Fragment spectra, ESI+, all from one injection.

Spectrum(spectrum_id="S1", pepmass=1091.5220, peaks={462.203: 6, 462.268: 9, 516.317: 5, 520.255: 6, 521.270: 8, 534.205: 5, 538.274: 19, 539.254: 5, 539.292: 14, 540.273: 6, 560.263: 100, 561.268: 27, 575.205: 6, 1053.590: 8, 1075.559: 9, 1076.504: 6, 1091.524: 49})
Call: The ion is C52H89KN2NaO14S2+. This ion alone may not settle the call. Some main peaks are unassigned, so the spectrum may be mixed. tR 4.5 min.

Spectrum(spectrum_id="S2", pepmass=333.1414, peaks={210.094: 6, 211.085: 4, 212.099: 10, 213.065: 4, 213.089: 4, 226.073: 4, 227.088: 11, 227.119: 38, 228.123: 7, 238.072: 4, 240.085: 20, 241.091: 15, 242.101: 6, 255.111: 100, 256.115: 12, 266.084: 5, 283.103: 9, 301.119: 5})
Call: Ion C17H21N2O5+, likely [M+H]+ of C17H20N2O5; structure open. tR 3.7 min.
Peaks:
301.119 = C16H17N2O4+ loss of CH4O
255.111 = C15H15N2O2+ loss of C2H6O3
242.101 = C11H16NO5+ loss of C6H5N
240.085 = C11H14NO5+ loss of C6H7N
227.119 = C14H15N2O+ loss of C3H6O4
213.089 = C14H13O2+ loss of C3H8N2O3

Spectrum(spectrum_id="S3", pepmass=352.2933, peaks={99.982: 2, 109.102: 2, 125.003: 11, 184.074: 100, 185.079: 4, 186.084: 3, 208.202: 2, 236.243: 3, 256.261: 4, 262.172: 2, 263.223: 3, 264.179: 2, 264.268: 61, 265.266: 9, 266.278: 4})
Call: Candidate ion formulas, none certain: C20H38N3O2+ (61% of fragment height). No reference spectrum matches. tR 6.6 min.

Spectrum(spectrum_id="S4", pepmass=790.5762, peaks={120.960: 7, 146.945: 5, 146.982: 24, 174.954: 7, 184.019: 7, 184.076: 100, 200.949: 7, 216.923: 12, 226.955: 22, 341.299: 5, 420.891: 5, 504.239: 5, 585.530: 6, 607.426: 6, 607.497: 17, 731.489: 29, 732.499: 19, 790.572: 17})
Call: Tentative composition C46H81NO7P+. Class: Glycerophospholipids. This scan alone may not settle the call. tR 8.7 min.
Peaks:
790.572 = C46H81NO7P+ precursor
732.499 = C42H71NO7P+ loss of C4H10
184.076 = C12H10NO+

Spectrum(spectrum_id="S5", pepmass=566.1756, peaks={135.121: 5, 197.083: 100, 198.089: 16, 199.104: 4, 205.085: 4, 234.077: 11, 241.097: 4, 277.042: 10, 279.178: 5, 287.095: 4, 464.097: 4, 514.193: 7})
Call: Formula: undetermined. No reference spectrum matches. tR 3.9 min.

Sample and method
Source given for the study: animalia
Acquired on: maXis
Preparation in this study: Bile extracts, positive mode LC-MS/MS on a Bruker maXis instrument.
Material: bile
Method: positive mode LC-MS/MS, maXis
Data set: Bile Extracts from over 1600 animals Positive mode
Keywords: Bile Acids, Animals, Bile Salts
